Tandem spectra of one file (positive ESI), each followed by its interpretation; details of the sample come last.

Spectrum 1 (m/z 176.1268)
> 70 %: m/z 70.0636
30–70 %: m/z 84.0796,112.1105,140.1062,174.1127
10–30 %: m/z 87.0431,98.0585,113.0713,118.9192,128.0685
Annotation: Tentative composition C8H18NO3+. This scan alone may not settle the call. Eluted at 15 s.
Annotated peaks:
- m/z 70.0636 C4H8N+
- m/z 84.0796 C5H10N+
- m/z 87.0431 C4H7O2+
- m/z 98.0585 C5H8NO+
- m/z 112.1105 C7H14N+
- m/z 128.0685 C6H10NO2+
- m/z 140.1062 C8H14NO+

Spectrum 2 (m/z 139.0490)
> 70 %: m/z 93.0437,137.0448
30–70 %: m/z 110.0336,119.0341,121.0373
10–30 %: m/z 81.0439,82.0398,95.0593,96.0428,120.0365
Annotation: C6H7N2O2+; most likely C6H6N2O2 as [M+H]+. No structure assigned. Some main peaks are unassigned, so the spectrum may be mixed. Eluted at 15 s.

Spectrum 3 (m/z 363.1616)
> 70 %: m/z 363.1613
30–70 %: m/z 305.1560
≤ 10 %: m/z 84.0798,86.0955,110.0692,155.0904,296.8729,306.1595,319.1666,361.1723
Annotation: Low-mass fragments fit 86.0955 C5H12N+, 84.0798 C5H10N+. Eluted at 160 s.

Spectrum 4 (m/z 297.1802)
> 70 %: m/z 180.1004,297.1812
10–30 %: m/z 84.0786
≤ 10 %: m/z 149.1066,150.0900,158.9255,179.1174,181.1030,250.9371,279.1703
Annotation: Candidate ion formulas, none certain: C15H25N2O4+ (52% of fragment height). If right, neutral C15H24N2O4, [M+H]+. If C15H25N2O4+: peaks explained: 180.1004 C10H14NO2+, 179.1174 C10H15N2O+, 150.0900 C9H12NO+, 149.1066 C9H13N2+. Eluted at 161 s.

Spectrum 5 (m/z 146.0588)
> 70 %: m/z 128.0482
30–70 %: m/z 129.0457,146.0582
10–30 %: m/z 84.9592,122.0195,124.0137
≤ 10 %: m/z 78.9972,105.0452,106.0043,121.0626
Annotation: Tentative composition C9H8NO+. Eluted at 176 s.
Annotated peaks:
- m/z 128.0482 C9H6N+
- m/z 146.0582 precursor

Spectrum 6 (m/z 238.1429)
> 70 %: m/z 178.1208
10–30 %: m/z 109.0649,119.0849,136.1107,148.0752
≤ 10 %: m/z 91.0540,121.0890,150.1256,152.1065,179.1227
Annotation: C13H20NO3+; most likely C13H19NO3 as [M+H]+. No structure assigned. Eluted at 299 s.
Annotated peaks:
- m/z 109.0649 C7H9O+
- m/z 119.0849 C9H11+
- m/z 136.1107 C9H14N+
- m/z 148.0752 C9H10NO+
- m/z 150.1256 C10H16N+
- m/z 178.1208 C11H16NO+

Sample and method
Organism: Mus musculus
MS platform: maXis
Preparation in this study: Samples extracted in 1:1 methanol/water with sulfamethazine, homogenized, dried and resuspended with sulfadimethoxine; C18 reversed-phase UHPLC-MS/MS on a Q-Exactive.
Study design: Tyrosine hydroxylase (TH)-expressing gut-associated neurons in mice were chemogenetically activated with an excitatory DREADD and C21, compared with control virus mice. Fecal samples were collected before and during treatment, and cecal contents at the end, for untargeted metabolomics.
Treatment: control virus (no DREADD) with C21
Genotype: TH-Cre
Material: feces
Time: day 5 of C21
Tags: mouse, enteric nervous system
Accession: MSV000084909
